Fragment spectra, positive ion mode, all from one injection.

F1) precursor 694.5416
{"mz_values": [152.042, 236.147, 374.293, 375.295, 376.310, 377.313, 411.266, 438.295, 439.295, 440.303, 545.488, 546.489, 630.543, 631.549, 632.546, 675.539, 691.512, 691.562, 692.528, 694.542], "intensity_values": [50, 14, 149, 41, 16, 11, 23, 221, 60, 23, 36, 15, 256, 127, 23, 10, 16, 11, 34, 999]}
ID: Reads as inorganic or metal-containing ion. This scan alone may not settle the call. Eluted at 10.5 min.

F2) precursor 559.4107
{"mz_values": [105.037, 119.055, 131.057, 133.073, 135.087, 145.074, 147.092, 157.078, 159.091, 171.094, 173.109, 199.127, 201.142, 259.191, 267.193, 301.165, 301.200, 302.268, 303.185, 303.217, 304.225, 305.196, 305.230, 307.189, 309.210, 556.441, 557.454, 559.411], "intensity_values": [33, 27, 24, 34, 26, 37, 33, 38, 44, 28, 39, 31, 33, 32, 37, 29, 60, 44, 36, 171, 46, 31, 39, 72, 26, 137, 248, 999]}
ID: No confident match or formula. Eluted at 10.4 min.

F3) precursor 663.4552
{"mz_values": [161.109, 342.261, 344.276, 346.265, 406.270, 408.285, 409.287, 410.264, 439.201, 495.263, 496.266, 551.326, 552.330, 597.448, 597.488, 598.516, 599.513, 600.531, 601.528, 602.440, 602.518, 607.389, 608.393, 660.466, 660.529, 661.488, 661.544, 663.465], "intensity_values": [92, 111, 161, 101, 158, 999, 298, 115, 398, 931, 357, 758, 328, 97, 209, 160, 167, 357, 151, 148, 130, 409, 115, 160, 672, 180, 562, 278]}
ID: Ion formula C42H64O4P+; adduct and structure open. Eluted at 11.1 min.

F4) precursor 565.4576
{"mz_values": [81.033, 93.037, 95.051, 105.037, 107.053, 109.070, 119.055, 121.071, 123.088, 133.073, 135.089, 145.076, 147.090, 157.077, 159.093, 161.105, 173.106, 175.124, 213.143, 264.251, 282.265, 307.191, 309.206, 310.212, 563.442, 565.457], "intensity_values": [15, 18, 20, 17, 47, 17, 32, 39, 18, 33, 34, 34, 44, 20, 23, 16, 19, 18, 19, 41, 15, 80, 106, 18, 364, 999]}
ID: Tentative formulas, best first: C33H61N2O5+ (score 0.14, explains 39%). By mass alone: 145.076 C9H9N2+. Eluted at 11.3 min.

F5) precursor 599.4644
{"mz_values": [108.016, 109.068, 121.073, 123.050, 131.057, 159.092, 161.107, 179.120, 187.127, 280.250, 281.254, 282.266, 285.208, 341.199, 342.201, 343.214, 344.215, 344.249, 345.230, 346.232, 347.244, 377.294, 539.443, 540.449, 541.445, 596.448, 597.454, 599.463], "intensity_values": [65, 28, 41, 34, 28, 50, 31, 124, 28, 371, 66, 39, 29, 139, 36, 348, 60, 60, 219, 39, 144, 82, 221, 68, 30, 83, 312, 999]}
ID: Neutral losses: C2H4O2 to 539.443. By mass alone: 161.107 C10H13N2+. Eluted at 10.5 min.

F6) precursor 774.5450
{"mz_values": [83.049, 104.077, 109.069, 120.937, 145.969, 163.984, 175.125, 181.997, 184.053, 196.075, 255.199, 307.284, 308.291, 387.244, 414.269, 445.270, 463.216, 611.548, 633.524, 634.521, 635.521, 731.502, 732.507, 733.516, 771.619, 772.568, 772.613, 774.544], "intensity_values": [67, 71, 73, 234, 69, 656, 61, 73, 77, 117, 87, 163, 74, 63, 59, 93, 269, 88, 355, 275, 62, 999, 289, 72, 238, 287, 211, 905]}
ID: Neutral losses: C2H8NO4P to 633.524. By mass alone: 83.049 C5H7O+. Eluted at 11.1 min.

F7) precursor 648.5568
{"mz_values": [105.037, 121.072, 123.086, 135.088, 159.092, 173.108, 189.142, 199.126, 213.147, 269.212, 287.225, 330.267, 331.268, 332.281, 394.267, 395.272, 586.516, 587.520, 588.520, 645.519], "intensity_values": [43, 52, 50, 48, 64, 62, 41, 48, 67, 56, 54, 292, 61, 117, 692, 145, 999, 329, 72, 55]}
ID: By mass alone: 173.108 C11H13N2+. Eluted at 10.9 min.

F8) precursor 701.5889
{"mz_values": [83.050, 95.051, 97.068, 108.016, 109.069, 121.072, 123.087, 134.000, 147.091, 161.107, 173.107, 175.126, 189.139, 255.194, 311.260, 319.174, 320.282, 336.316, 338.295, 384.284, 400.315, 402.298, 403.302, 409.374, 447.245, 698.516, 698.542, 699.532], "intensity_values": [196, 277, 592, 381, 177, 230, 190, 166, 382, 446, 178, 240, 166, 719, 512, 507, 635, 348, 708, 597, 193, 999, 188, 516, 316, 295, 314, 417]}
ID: By mass alone: 173.107 C11H13N2+, 161.107 C10H13N2+, 83.050 C5H7O+. Eluted at 10.6 min.

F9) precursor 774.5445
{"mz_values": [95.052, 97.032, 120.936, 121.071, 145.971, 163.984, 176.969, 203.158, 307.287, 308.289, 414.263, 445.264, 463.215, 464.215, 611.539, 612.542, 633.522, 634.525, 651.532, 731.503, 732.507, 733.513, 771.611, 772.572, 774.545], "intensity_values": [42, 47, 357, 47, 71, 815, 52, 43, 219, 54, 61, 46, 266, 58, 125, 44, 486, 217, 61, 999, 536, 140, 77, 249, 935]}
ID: Ion formula probably C43H78NNaO7P+. This ion alone may not settle the call. Eluted at 12.1 min.

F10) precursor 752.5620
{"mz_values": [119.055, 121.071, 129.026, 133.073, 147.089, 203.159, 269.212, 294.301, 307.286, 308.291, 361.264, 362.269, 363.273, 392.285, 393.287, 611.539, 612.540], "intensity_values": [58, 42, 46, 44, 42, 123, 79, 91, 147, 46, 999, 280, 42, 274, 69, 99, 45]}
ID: Ion formula C43H79NO7P+; adduct and structure open. This scan alone may not settle the call. Eluted at 12.1 min.

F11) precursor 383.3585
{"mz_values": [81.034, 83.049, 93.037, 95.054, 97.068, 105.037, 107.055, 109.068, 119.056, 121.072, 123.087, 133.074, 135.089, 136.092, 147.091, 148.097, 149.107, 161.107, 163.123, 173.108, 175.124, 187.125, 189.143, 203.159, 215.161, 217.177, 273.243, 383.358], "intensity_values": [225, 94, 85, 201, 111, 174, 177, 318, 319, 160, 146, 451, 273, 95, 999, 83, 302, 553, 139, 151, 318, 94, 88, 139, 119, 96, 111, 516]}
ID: By mass alone: 173.108 C11H13N2+, 163.123 C10H15N2+, 161.107 C10H13N2+, 83.049 C5H7O+, 81.034 C5H5O+. Eluted at 10.5 min.

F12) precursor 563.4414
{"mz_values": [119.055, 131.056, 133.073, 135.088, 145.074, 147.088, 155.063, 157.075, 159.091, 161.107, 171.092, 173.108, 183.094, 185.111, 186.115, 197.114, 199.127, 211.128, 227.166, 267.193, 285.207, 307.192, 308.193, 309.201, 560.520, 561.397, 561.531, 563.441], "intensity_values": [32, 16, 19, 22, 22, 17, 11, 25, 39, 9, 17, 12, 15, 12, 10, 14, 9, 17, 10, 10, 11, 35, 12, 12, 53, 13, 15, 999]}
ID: By mass alone: 173.108 C11H13N2+, 161.107 C10H13N2+. Eluted at 11.4 min.

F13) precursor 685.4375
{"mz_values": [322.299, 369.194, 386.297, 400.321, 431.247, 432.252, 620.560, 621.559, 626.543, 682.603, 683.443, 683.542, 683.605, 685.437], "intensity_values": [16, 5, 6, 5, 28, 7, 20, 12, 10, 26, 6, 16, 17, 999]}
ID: Ion formula C42H63NaO4P+; adduct and structure open. This ion alone may not settle the call. Eluted at 11.1 min.

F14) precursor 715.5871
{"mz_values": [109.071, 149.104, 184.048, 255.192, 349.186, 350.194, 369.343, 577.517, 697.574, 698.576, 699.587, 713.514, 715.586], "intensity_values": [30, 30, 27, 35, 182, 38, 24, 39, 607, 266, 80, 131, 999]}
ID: Ion formula probably C45H79O6+. This scan alone may not settle the call. Eluted at 11.4 min.

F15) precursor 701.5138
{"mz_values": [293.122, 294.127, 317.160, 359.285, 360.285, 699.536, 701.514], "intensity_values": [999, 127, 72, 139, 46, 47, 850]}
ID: Tentative formulas, best first: C38H73N2O7S+ (score 0.30, explains 86%). Eluted at 12.1 min.

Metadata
Organism: Sarcophyton glaucum
Instrument: maXis
Latitude and longitude as deposited: 7.18 N, 134.36 E
Strain: S. glaucum clade F
Extract: dichloromethane-methanol (1:1)
Material: soft coral crude extract
Setting: Wonder Channel
Method: C18 reverse phase, ESI positive, maXis
Data set: Sarcophyton coral samples from Palau
Repository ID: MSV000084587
